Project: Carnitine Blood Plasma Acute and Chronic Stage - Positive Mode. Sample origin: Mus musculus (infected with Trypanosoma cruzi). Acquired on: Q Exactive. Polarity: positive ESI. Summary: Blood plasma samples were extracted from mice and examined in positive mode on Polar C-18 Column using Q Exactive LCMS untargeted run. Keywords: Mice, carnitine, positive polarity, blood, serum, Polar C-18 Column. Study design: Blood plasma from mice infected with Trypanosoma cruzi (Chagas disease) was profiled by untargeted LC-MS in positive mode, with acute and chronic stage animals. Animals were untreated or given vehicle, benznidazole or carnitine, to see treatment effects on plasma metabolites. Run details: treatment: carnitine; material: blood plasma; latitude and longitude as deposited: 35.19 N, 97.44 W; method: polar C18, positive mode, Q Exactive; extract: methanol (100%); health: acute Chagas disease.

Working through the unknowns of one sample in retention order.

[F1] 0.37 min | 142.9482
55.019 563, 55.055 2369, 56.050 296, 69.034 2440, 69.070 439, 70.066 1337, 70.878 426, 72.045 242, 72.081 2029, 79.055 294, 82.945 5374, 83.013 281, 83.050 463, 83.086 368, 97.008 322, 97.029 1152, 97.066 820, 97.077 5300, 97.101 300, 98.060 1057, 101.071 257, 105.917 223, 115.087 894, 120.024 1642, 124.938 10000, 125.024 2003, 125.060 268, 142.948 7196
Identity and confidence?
Losses from the precursor: H2O to 124.938. No formula scored well. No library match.

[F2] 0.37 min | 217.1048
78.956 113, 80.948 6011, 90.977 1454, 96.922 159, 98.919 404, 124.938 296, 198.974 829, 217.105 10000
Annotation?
Likely inorganic or metal-containing ion.

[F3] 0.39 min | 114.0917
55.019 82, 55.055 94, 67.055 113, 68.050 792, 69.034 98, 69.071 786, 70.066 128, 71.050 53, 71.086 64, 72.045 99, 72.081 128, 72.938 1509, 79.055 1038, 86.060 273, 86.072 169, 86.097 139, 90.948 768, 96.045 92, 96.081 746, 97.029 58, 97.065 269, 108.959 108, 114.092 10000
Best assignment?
[M+H]+ of C6H11NO; best candidate, uncertain: Caprolactam, OC1=NCCCCC1.
Peak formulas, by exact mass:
55.019: C3H3O+
55.055: C4H7+
67.055: C5H7+
68.050: C4H6N+
69.034: C4H5O+
69.071: C5H9+
70.066: C4H8N+
71.086: C5H11+
72.045: C3H6NO+
72.081: C4H10N+
79.055: C6H7+
86.060: C4H8NO+
86.097: C5H12N+
96.081: C6H10N+
97.065: C6H9O+
114.092: C6H12NO+ (precursor)
Structure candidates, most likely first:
Caprolactam, OC1=NCCCCC1 as [M+H]+: 0.68
Aminocaproic acid, NCCCCCC(=O)O as [M+H-H2O]+: 0.04
not listed: 0.28

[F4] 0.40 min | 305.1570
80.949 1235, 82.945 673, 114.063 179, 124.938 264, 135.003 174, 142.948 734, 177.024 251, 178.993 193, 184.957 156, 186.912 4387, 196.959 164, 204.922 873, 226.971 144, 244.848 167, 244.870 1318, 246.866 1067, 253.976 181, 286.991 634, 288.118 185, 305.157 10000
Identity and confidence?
Best ion formula, uncertain: C12H26NaO7+. This ion alone may not settle the call.

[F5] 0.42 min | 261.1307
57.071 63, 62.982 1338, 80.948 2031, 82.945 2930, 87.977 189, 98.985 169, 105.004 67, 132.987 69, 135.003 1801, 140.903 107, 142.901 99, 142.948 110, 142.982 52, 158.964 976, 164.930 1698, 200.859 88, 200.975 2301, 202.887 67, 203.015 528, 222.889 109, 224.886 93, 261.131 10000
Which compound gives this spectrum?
Ion formula C10H22NaO6+; adduct and structure open. This ion alone may not settle the call. Much of the strong signal is not assigned to this ion.

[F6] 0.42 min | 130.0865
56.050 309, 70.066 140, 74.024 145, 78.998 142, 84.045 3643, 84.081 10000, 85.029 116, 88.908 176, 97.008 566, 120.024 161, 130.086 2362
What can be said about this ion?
[M+H]+ of C6H11NO2; best candidate, uncertain: Pipecolic acid, O=C(O)C1CCCCN1. Likely class: Carboxylic acids and derivatives.
Peak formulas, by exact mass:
84.045: C4H6NO+
84.081: C5H10N+
130.086: C6H12NO2+ (precursor)
Structure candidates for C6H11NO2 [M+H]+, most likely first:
Pipecolic acid, O=C(O)C1CCCCN1: 0.70
not listed: 0.30

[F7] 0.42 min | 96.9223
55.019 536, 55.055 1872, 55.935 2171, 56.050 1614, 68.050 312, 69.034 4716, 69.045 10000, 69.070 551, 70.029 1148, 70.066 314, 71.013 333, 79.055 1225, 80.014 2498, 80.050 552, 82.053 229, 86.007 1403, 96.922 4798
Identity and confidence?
No formula scored well. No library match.

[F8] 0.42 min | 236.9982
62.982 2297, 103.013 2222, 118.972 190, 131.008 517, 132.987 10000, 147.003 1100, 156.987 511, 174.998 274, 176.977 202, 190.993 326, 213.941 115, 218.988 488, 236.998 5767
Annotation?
Likely inorganic or metal-containing ion. A better scan would help confirm this.

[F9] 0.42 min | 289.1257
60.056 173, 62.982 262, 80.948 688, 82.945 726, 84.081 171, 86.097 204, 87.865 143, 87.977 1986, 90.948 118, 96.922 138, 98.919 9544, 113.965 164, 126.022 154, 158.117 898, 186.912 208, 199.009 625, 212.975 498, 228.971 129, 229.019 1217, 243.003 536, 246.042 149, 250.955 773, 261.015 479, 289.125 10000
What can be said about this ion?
Best ion formula, uncertain: C11H22NaO7+. This ion alone may not settle the call.

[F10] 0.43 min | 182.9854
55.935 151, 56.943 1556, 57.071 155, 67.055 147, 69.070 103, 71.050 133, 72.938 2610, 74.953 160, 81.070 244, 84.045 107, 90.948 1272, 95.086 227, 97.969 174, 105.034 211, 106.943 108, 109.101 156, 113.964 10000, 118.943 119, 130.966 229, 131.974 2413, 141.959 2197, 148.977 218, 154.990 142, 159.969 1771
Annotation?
Likely inorganic or metal-containing ion.

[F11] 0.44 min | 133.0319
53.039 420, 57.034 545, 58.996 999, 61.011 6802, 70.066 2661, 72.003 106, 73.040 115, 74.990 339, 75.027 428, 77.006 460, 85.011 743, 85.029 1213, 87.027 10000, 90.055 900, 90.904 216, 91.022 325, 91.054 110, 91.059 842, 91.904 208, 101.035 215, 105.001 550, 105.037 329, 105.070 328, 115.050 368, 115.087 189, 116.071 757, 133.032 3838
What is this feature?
Losses from the precursor: CH2O2 to 87.027, CH4S to 85.029. Fragments with one fitting formula: 85.029 C4H5O2+, 57.034 C3H5O+. No formula scored well. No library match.

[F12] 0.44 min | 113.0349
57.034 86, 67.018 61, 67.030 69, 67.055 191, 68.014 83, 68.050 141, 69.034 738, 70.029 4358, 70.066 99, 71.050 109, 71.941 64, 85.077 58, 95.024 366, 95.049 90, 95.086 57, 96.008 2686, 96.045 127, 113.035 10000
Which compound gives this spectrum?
Likely Uracil, O=c1cc[nH]c(=O)[nH]1 (C4H4N2O2, [M+H]+). Likely class: Diazines.
Peak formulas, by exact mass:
70.029: C3H4NO+
95.024: C4H3N2O+
96.008: C4H2NO2+
113.035: C4H5N2O2+ (precursor)
Structure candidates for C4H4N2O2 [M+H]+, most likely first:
Uracil, O=c1cc[nH]c(=O)[nH]1: 0.80
not listed: 0.20

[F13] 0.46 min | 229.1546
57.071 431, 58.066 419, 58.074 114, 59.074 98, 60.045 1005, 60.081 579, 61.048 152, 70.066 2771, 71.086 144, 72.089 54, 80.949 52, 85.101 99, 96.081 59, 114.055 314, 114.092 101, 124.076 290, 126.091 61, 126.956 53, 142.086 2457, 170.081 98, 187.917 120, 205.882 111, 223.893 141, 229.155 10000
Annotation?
[M]+ of C11H21N2O3; best candidate, uncertain: Tmap, CC(C(=O)N1CCCC1C(=O)[O-])[N+](C)(C)C. Likely class: Carboxylic acids and derivatives.
Peak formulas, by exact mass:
57.071: C4H9+
58.066: C3H8N+
60.045: C2H6NO+
60.081: C3H10N+
70.066: C4H8N+
71.086: C5H11+
114.055: C5H8NO2+
124.076: C7H10NO+
142.086: C7H12NO2+
229.155: C11H21N2O3+ (precursor)
Structure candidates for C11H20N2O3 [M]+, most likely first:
Tmap, CC(C(=O)N1CCCC1C(=O)[O-])[N+](C)(C)C: 0.67
not listed: 0.33

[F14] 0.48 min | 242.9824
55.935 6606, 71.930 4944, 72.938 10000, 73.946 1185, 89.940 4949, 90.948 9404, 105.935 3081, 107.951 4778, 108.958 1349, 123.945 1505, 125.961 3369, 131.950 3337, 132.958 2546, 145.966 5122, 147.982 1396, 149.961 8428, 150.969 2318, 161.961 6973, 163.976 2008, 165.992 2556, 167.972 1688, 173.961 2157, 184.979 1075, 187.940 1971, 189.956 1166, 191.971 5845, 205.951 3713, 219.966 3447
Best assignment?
Likely inorganic or metal-containing ion.

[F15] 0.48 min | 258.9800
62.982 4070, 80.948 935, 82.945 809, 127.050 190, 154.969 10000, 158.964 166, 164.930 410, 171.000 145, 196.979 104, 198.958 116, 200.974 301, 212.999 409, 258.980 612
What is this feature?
Likely inorganic or metal-containing ion.

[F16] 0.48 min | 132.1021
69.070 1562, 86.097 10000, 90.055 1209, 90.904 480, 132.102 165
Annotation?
Tentatively Leucine, CC(C)CC(N)C(=O)O or a related isomer (C6H13NO2, [M+H]+). Likely class: Carboxylic acids and derivatives.
Peak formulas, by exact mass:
69.070: C5H9+
86.097: C5H12N+
90.055: C3H8NO2+
132.102: C6H14NO2+ (precursor)
Structure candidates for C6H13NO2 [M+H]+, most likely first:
Leucine, CC(C)CC(N)C(=O)O: 0.54
Isoleucine, CCC(C)C(N)C(=O)O: 0.06
not listed: 0.40

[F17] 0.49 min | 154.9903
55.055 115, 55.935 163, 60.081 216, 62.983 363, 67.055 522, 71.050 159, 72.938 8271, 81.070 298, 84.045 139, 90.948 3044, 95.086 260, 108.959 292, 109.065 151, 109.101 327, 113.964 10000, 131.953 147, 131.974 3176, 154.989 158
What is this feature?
Likely inorganic or metal-containing ion.

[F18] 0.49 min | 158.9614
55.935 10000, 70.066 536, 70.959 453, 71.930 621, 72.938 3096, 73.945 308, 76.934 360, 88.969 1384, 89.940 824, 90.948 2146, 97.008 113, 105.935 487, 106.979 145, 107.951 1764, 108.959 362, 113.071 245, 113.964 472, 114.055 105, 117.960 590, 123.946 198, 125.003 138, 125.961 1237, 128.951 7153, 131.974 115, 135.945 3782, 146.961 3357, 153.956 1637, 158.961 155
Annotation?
Likely inorganic or metal-containing ion.

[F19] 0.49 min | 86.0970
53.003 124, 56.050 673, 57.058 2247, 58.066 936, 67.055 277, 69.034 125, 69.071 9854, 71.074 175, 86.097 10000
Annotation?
Likely formula C5H11N ([M+H]+, ion C5H12N+).
Peak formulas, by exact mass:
56.050: C3H6N+
58.066: C3H8N+
69.071: C5H9+
86.097: C5H12N+ (precursor)
